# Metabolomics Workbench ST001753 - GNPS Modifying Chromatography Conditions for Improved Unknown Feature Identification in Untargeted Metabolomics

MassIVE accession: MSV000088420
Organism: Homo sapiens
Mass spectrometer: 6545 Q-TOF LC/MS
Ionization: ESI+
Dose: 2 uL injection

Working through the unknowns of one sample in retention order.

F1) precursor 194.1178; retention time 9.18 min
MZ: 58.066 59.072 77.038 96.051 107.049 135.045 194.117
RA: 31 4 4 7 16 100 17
ann: [C3H8N+] - [C6H5+] - [C7H7O+] [C8H7O2+] [C11H16NO2+ precursor]
Tentatively (4-carboxyphenyl)methyl-trimethylazanium, C[N+](C)(C)Cc1ccc(C(=O)O)cc1 or a related isomer (C11H16NO2, [M]+).
Structure candidates for C11H16NO2 [M]+, most likely first: 0.35 (4-carboxyphenyl)methyl-trimethylazanium, C[N+](C)(C)Cc1ccc(C(=O)O)cc1; 0.06 (3-carboxyphenyl)methyl-trimethylazanium, C[N+](C)(C)Cc1cccc(C(=O)O)c1; 0.59 something else

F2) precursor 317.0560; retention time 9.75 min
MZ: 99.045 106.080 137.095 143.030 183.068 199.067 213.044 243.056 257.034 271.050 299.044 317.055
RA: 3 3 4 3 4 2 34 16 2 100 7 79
Precursor loses CH2O2 to 271.050, C2H2O3 to 243.056. Formula: undetermined. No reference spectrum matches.

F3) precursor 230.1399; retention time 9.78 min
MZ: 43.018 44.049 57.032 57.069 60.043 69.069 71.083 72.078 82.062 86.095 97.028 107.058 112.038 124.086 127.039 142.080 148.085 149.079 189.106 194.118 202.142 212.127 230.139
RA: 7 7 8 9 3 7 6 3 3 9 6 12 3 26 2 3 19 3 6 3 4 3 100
Best ion formula, uncertain: C12H16N5+. The call may need more than this one scan.

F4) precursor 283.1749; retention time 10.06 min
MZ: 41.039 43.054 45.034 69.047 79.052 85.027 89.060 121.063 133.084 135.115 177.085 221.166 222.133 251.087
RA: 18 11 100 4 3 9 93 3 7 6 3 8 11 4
Formula candidates: C12H27O7+ (score 0.75, explains 50%). If right, neutral C12H26O7, [M+H]+. Assuming C12H27O7+: peaks explained: 89.060 C4H9O2+, 45.034 C2H5O+, 43.054 C3H7+, 41.039 C3H5+. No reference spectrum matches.

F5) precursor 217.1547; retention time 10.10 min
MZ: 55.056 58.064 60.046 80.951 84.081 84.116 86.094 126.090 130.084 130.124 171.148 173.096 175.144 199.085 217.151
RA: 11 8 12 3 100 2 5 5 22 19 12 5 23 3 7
ann: - [C3H8N+] - - [C5H10N+] - - - - [C7H16NO+] - - [C8H19N2O2+] - -
Best ion formula, uncertain: C10H21N2O3+. The call may need more than this one scan.
Structure candidates for C10H20N2O3 [M+H]+, most likely first: 0.43 N2-acetyl,N6,N6-dimethyllysine, CC(=O)NC(CCCCN(C)C)C(=O)O; 0.57 something else

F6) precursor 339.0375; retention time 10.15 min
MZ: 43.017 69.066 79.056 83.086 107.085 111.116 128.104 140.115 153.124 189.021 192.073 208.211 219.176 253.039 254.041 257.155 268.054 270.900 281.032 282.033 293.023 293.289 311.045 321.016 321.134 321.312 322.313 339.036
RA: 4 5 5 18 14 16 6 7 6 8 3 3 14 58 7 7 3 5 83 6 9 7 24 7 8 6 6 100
Fragments with one fitting formula: 111.116 C8H15+, 107.085 C8H11+, 83.086 C6H11+. Formula: undetermined. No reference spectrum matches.

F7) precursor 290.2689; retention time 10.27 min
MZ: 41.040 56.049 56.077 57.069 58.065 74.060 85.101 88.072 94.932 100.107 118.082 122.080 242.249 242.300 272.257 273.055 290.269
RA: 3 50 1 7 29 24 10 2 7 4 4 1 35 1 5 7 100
ann: - [C3H6N+] - [C4H9+] [C3H8N+] [C3H8NO+] [C6H13+] - - - - - - - [C16H34NO2+] - [C16H36NO3+ precursor]
Tentatively N,N-bis(2-hydroxyethyl)dodecan-1-amine oxide, CCCCCCCCCCCC[N+]([O-])(CCO)CCO or a related isomer (C16H35NO3, [M+H]+). Likely class: Organonitrogen compounds.
Structure candidates for C16H35NO3 [M+H]+, most likely first: 0.29 N,N-bis(2-hydroxyethyl)dodecan-1-amine oxide, CCCCCCCCCCCC[N+]([O-])(CCO)CCO; 0.71 something else

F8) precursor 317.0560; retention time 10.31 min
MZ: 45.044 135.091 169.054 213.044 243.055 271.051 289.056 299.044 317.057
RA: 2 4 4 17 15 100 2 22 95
Precursor loses CH2O2 to 271.051, C2H2O3 to 243.055. Formula candidates: C9H19O8P2+ (score 0.28, explains 70%). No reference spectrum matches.

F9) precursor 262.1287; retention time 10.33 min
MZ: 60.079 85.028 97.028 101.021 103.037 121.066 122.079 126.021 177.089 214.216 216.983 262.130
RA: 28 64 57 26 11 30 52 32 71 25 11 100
Ion formula C11H20NO6+; adduct and structure open. A better scan would help confirm this.

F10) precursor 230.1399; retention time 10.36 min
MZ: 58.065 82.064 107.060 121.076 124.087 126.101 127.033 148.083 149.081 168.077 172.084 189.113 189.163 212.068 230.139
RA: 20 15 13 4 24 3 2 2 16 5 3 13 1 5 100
ann: [C3H8N+] - [C6H7N2+] [C7H9N2+] [C6H10N3+] - - - - - - [C10H13N4+] - - [C12H16N5+ precursor]
Ion formula C12H16N5+; adduct and structure open. Likely class: Diazines. A better scan would help confirm this.

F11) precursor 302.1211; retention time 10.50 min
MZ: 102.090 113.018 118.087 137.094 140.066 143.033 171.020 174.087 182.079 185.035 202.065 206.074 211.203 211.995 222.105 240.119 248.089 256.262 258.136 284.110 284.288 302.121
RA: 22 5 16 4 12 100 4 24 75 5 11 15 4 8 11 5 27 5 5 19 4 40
ann: - - - [C7H14NaO+] - [C6H7O4+] - - [C7H13NNaO3+] - - - - - - - - - - [C11H19NNaO6+] - [C11H21NNaO7+ precursor]
Ion C11H21NNaO7+, likely [M+Na]+ of C11H21NO7; structure open.

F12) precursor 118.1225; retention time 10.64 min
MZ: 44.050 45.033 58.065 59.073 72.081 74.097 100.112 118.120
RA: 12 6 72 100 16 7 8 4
ann: [C2H6N+] [C2H5O+] [C3H8N+] - [C4H10N+] [C4H12N+] [C6H14N+] -
[M+H]+ of C6H15NO, probably N,N-Diethylethanolamine, CCN(CC)CCO. Likely class: Organonitrogen compounds.
Structure candidates for C6H15NO [M+H]+, most likely first: 0.80 N,N-Diethylethanolamine, CCN(CC)CCO; 0.20 something else

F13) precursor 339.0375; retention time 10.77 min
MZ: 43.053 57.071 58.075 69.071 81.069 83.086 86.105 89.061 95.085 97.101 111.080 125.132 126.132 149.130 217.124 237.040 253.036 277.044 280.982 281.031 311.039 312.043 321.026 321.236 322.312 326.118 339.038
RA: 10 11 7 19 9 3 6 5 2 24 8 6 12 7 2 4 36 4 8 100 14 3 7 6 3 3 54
Fragments with one fitting formula: 125.132 C9H17+, 97.101 C7H13+, 81.069 C6H9+. Formula candidates: C14H12ClN2O6+ (score 0.10, explains 41%). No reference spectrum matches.

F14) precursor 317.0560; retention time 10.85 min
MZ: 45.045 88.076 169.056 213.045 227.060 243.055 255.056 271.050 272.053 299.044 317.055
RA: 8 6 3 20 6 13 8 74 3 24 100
Precursor loses CH2O2 to 271.050, C2H2O3 to 243.055. Fragments with one fitting formula: 88.076 C4H10NO+. Formula: undetermined. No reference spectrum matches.

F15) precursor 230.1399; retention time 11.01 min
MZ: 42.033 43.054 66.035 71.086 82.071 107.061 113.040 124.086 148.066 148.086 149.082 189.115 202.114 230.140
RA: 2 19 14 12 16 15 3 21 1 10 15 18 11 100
ann: - [C3H7+] [C4H4N+] [C5H11+] - [C6H7N2+] - - - [C8H10N3+] [C7H9N4+] - - [C12H16N5+ precursor]
Best ion formula, uncertain: C12H16N5+. The call may need more than this one scan.

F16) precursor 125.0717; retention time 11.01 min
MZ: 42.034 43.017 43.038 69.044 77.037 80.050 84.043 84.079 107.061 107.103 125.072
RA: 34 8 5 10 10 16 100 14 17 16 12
ann: [C2H4N+] [C2H3O+] - [C3H5N2+] - - [C4H6NO+] - [C6H7N2+] - [C6H9N2O+ precursor]
Best ion formula, uncertain: C6H9N2O+. The call may need more than this one scan.

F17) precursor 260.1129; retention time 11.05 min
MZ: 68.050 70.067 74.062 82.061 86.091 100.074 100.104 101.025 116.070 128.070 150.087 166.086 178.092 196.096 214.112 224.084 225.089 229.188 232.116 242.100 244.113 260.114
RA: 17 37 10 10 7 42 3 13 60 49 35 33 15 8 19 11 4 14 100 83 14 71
Ion formula C11H18NO6+; adduct and structure open. Another ion of the same compound would help confirm this.

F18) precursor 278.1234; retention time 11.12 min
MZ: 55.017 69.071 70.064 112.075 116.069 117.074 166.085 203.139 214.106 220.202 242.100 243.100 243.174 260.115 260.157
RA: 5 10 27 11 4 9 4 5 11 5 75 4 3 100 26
Ion formula C11H20NO7+; adduct and structure open. A better scan would help confirm this.

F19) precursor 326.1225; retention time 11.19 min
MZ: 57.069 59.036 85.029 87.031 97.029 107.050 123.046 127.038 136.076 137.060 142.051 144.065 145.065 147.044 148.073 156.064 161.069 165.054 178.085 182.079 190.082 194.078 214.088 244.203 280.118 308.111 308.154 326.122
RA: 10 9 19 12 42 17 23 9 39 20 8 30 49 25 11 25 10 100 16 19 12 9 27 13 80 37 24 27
ann: - - - - [C5H5O2+] [C7H7O+] - [C6H7O3+] [C8H10NO+] [C8H9O2+] [C6H8NO3+] [C6H10NO3+] [C10H9O+] [C9H7O2+] - - - [C9H9O3+] - - - - - - [C14H18NO5+] - - [C15H20NO7+ precursor]
Tentatively N-Fructosyl tyrosine, O=C(O)C(Cc1ccc(O)cc1)NCC1(O)OC(CO)C(O)C1O or a related isomer (C15H21NO8, [M+H-H2O]+). Likely class: Carboxylic acids and derivatives.
Structure candidates for C15H21NO8 [M+H-H2O]+, most likely first: 0.23 N-Fructosyl tyrosine, O=C(O)C(Cc1ccc(O)cc1)NCC1(O)OC(CO)C(O)C1O; 0.12 N-(1-deoxy-fructopyranos-1-yl)-tyrosine betaine, O=C(O)C(Cc1ccc(O)cc1)NCC1(O)OCC(O)C(O)C1O; 0.08 O=C(O)C(Cc1ccc(O)cc1)NCC(=O)C(O)C(O)C(O)CO; 0.07 O=C(O)C(Cc1ccc(O)cc1)NC1(CO)OC(CO)C(O)C1O; 0.50 something else
